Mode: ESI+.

Scan(spectrum=1, precursor_mz=315.1216, peaks=[(105.032, 13, "C7H5O+ benzoyl"), (149.022, 10), (149.059, 100, "C9H9O2+ loss of C9H10O3"), (150.044, 4), (150.074, 7), (178.124, 6), (201.099, 4), (273.004, 4), (278.296, 3), (280.238, 2), (294.073, 3), (313.169, 5)])
Annotation: Likely Diethylene glycol dibenzoate, O=C(OCCOCCOC(=O)c1ccccc1)c1ccccc1 (C18H18O5, [M+H]+). Confidence 0.77. Observed at 6.6 min.
Structure candidates for C18H18O5 [M+H]+, most likely first: Diethylene glycol dibenzoate, O=C(OCCOCCOC(=O)c1ccccc1)c1ccccc1 0.77; other 0.23

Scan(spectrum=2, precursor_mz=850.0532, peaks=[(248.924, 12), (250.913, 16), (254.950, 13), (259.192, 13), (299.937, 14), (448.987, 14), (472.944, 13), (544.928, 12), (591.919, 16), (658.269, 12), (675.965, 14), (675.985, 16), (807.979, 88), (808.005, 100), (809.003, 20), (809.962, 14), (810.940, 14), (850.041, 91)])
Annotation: Losses from the precursor: C3H6 to 808.005. Observed at 6.6 min.

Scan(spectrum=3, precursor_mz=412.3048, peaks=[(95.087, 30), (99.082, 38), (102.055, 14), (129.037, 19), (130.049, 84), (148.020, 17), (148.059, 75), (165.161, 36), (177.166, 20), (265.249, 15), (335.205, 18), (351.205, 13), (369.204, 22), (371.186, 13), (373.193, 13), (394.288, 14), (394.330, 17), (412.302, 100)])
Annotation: Likely formula C23H41NO5 ([M+H]+, ion C23H42NO5+). Observed at 6.6 min.

Scan(spectrum=4, precursor_mz=315.1209, peaks=[(93.059, 4), (105.025, 14), (111.074, 6), (149.007, 3), (149.032, 9), (149.062, 100, "C9H9O2+ loss of C9H10O3"), (150.037, 11), (150.065, 8), (151.063, 3), (296.067, 2), (297.175, 4)])
Annotation: Likely Diethylene glycol dibenzoate, O=C(OCCOCCOC(=O)c1ccccc1)c1ccccc1 (C18H18O5, [M+H]+). A better scan would help confirm this. Confidence 0.87. Observed at 6.6 min.
Structure candidates for C18H18O5 [M+H]+, most likely first: Diethylene glycol dibenzoate, O=C(OCCOCCOC(=O)c1ccccc1)c1ccccc1 0.87; other 0.13

Scan(spectrum=5, precursor_mz=575.2269, peaks=[(143.085, 11, "C11H11+"), (160.976, 13), (219.136, 11), (227.150, 11), (227.193, 11), (235.078, 13), (249.843, 13), (261.111, 40), (262.106, 14), (293.180, 12), (325.276, 11), (337.106, 51), (338.102, 16), (365.062, 14), (365.094, 33), (365.137, 100), (366.142, 22), (573.177, 16)])
Annotation: Likely formula C31H36O9 ([M+Na]+, ion C31H36NaO9+). A better scan would help confirm this. Confidence 0.72. Observed at 6.6 min.

Scan(spectrum=6, precursor_mz=412.3030, peaks=[(84.046, 13, "C4H6NO+"), (130.030, 16), (130.051, 91, "C5H8NO3+"), (131.054, 12), (132.057, 14), (147.083, 14), (148.065, 41), (149.069, 17), (175.116, 16), (265.250, 16, "C18H33O+ loss of C5H9NO4"), (313.088, 22), (321.233, 15), (337.270, 16, "C21H37O3+ loss of C2H5NO2"), (340.286, 13, "C20H38NO3+ loss of C3H4O2"), (355.286, 14, "C21H39O4+ loss of C2H3NO"), (392.091, 13), (395.293, 18), (412.309, 100, "precursor")])
Annotation: Likely formula C23H41NO5 ([M+H]+, ion C23H42NO5+). Confidence 0.82. Observed at 6.6 min.

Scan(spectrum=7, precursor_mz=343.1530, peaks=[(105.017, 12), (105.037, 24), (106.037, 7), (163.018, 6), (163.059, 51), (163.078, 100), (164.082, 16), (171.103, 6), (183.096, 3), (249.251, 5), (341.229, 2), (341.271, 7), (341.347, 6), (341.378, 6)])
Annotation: Ion formula C20H23O5+; adduct and structure open. A better scan would help confirm this. Some main peaks are unassigned, so the spectrum may be mixed. Observed at 6.7 min.

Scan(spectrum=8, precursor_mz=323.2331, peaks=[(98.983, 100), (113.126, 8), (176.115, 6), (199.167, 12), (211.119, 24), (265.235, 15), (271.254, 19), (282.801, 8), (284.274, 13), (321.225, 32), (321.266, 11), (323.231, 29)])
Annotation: Likely formula C16H35O4P ([M+H]+, ion C16H36O4P+). Observed at 6.7 min.

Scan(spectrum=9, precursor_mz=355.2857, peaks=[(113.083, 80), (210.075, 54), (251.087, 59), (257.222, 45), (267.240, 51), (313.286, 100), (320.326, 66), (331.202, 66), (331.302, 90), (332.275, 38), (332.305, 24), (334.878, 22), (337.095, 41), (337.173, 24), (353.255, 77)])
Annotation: Tentative composition C21H39O4+. A better scan would help confirm this. Some main peaks are unassigned, so the spectrum may be mixed. Observed at 6.7 min.

Scan(spectrum=10, precursor_mz=343.1537, peaks=[(105.035, 24, "C7H5O+ benzoyl"), (106.034, 7), (163.074, 100, "C10H11O2+ loss of C10H12O3"), (163.154, 2), (164.076, 12), (168.082, 5), (173.125, 5), (179.172, 5), (181.122, 5, "C11H17O2+ loss of C9H6O3"), (240.130, 7), (243.060, 5), (282.289, 17), (299.291, 5), (341.242, 4), (341.297, 8), (341.365, 5)])
Annotation: Likely Di(propylene glycol) dibenzoate, CC(COCC(C)OC(=O)c1ccccc1)OC(=O)c1ccccc1 (C20H22O5, [M+H]+). A better scan would help confirm this. Confidence 0.77. Observed at 6.7 min.
Structure candidates for C20H22O5 [M+H]+, most likely first: Di(propylene glycol) dibenzoate, CC(COCC(C)OC(=O)c1ccccc1)OC(=O)c1ccccc1 0.77; 2-(2-benzoyloxypropoxy)propyl benzoate, CC(COC(=O)c1ccccc1)OCC(C)OC(=O)c1ccccc1 0.05; other 0.18

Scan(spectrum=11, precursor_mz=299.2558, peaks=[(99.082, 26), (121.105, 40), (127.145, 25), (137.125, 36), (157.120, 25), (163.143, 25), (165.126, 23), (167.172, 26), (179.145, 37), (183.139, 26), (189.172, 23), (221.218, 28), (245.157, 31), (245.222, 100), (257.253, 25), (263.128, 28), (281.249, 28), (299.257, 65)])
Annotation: Ion formula C18H35O3+; adduct and structure open. A better scan would help confirm this. Some main peaks are unassigned, so the spectrum may be mixed. Observed at 6.7 min.

Scan(spectrum=12, precursor_mz=343.1524, peaks=[(105.005, 5), (105.033, 26, "C7H5O+"), (106.090, 6), (109.101, 6, "C8H13+"), (163.043, 8), (163.075, 100, "C10H11O2+ loss of C10H12O3"), (163.125, 4), (164.080, 12), (165.081, 5), (191.095, 4), (246.051, 3), (283.332, 3), (341.169, 3), (341.367, 2)])
Annotation: [M+H]+ of C20H22O5; probably Di(propylene glycol) dibenzoate, CC(COCC(C)OC(=O)c1ccccc1)OC(=O)c1ccccc1 or a near isomer. A better scan would help confirm this. Confidence 0.70. Observed at 6.8 min.
Structure candidates for C20H22O5 [M+H]+, most likely first: Di(propylene glycol) dibenzoate, CC(COCC(C)OC(=O)c1ccccc1)OC(=O)c1ccccc1 0.42; 2-(2-benzoyloxypropoxy)propyl benzoate, CC(COC(=O)c1ccccc1)OCC(C)OC(=O)c1ccccc1 0.06; 3-(3-benzoyloxypropoxy)propyl benzoate, O=C(OCCCOCCCOC(=O)c1ccccc1)c1ccccc1 0.04; other 0.48

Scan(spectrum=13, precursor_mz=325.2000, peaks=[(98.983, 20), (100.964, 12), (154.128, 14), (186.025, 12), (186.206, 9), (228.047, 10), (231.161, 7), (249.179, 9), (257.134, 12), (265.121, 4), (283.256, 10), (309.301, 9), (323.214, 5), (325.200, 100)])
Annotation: Tentative composition C16H30NaO5+. This ion alone may not settle the call. Observed at 6.8 min.

Scan(spectrum=14, precursor_mz=343.1523, peaks=[(86.063, 11), (105.034, 18, "C7H5O+"), (145.074, 5), (163.075, 100, "C10H11O2+ loss of C10H12O3"), (163.159, 2), (164.045, 3), (164.079, 10), (262.161, 3), (285.119, 6), (341.274, 3), (341.346, 3), (343.157, 4, "precursor")])
Annotation: [M+H]+ of C20H22O5; best candidate, uncertain: Di(propylene glycol) dibenzoate, CC(COCC(C)OC(=O)c1ccccc1)OC(=O)c1ccccc1. A better scan would help confirm this. Confidence 0.50. Observed at 6.8 min.
Structure candidates for C20H22O5 [M+H]+, most likely first: Di(propylene glycol) dibenzoate, CC(COCC(C)OC(=O)c1ccccc1)OC(=O)c1ccccc1 0.50; 2-(2-benzoyloxypropoxy)propyl benzoate, CC(COC(=O)c1ccccc1)OCC(C)OC(=O)c1ccccc1 0.06; 3-(3-benzoyloxypropoxy)propyl benzoate, O=C(OCCCOCCCOC(=O)c1ccccc1)c1ccccc1 0.05; other 0.39

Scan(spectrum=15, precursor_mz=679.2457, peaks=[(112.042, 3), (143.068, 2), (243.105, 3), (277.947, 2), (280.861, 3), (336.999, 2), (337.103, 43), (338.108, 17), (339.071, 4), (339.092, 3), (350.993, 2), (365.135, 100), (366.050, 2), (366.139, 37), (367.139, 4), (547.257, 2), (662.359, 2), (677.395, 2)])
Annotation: Unknown. Observed at 7.0 min.

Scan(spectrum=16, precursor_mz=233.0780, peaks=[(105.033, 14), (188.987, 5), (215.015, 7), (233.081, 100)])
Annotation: Tentative composition C11H14NaO4+. A better scan would help confirm this. Confidence 0.78. Observed at 7.0 min.
Structure candidates for C11H14O4 [M+Na]+, most likely first: 2,2-dimethoxyethyl benzoate, COC(COC(=O)c1ccccc1)OC 0.10; other 0.90

Scan(spectrum=17, precursor_mz=315.1223, peaks=[(105.030, 13), (106.029, 6), (148.992, 6), (149.060, 100, "C9H9O2+ loss of C9H10O3"), (150.066, 19), (296.236, 5), (313.272, 10)])
Annotation: Likely Diethylene glycol dibenzoate, O=C(OCCOCCOC(=O)c1ccccc1)c1ccccc1 (C18H18O5, [M+H]+). Confidence 0.83. Observed at 7.2 min.
Structure candidates for C18H18O5 [M+H]+, most likely first: Diethylene glycol dibenzoate, O=C(OCCOCCOC(=O)c1ccccc1)c1ccccc1 0.83; other 0.17

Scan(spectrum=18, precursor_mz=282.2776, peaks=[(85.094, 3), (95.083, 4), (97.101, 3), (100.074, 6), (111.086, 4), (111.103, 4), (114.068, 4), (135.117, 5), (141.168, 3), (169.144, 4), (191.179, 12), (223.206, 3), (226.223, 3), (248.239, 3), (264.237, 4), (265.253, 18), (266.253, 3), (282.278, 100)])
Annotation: Likely formula C18H35NO ([M+H]+, ion C18H36NO+). Observed at 7.2 min.

Scan(spectrum=19, precursor_mz=357.2982, peaks=[(95.082, 13), (97.101, 10, "C7H13+"), (111.117, 20, "C8H15+"), (135.118, 12, "C10H15+"), (149.130, 15), (163.081, 10), (165.161, 11), (171.135, 12), (247.207, 12), (247.234, 15), (265.255, 100, "C18H33O+ loss of C3H8O3"), (266.253, 13), (283.261, 21, "C18H35O2+ loss of C3H6O2"), (332.322, 12), (339.245, 13), (339.289, 62, "C21H39O3+ loss of H2O"), (355.295, 12), (357.300, 17, "precursor")])
Annotation: Tentatively the lipid MG 18:1 (C21H40O4, [M+H]+). Confidence 0.58. Observed at 7.2 min.

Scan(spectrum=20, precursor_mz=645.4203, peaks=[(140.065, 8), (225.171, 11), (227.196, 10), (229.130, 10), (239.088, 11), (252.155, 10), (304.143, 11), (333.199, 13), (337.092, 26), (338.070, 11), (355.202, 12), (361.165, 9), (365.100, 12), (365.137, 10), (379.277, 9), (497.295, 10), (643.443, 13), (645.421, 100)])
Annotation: Tentative composition C32H62NaO11+. This ion alone may not settle the call. Observed at 7.3 min.

Scan(spectrum=21, precursor_mz=579.3314, peaks=[(180.989, 47, "C4H6O6P+"), (216.993, 16), (235.001, 58), (236.003, 12), (237.054, 10), (244.980, 25), (255.232, 11, "C16H31O2+"), (262.995, 100, "C8H8O8P+"), (263.996, 13), (281.006, 12), (319.051, 25), (337.102, 11, "C13H22O8P+"), (349.182, 14), (375.127, 9), (393.132, 10, "C16H26O9P+ loss of C12H26O"), (449.178, 25), (505.256, 37, "C24H42O9P+ loss of C4H10O"), (579.331, 34, "precursor")])
Annotation: Likely formula C28H51O10P ([M+H]+, ion C28H52O10P+). A better scan would help confirm this. Confidence 0.74. Observed at 7.5 min.
Structure candidates for C28H51O10P [M+H]+, most likely first: CCCCOC(=O)CC(C(=O)OCCCC)P(=O)(OCCCC)C(CC(=O)OCCCC)C(=O)OCCCC (in silico) 0.13; other 0.87

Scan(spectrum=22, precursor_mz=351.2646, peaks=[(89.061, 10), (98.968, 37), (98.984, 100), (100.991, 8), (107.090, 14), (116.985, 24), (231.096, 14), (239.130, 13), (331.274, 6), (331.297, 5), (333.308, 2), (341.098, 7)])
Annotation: Tentative composition C18H40O4P+. A better scan would help confirm this. Observed at 7.5 min.

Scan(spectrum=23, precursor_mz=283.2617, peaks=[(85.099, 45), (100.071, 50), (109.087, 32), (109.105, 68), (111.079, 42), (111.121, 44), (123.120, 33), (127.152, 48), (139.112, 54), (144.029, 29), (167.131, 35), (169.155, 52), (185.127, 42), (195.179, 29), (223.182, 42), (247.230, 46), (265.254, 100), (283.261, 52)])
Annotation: Likely formula C18H34O2 ([M+H]+, ion C18H35O2+). Some main peaks are unassigned, so the spectrum may be mixed. Observed at 7.8 min.

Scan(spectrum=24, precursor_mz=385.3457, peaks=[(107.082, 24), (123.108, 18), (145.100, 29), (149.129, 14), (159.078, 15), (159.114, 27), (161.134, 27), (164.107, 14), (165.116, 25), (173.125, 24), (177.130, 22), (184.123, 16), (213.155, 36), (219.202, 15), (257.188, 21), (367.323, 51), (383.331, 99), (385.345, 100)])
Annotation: Tentative composition C27H45O+. Some main peaks are unassigned, so the spectrum may be mixed. Observed at 8.0 min.

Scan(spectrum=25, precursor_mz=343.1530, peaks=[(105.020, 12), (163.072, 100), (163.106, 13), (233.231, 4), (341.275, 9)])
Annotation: Ion formula C20H23O5+; adduct and structure open. A better scan would help confirm this. Some main peaks are unassigned, so the spectrum may be mixed. Observed at 8.0 min.

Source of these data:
Organism or sample type: Homo sapiens
MS platform: maXis
Study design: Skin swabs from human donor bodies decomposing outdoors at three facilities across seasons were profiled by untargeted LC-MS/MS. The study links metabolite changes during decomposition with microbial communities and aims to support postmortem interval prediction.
Run details: clinical group: deceased; method: reverse phase C18, positive ESI, maXis II; extract: 80% methanol; material: skin swab; treatment: decomposition of donor body outdoors
Data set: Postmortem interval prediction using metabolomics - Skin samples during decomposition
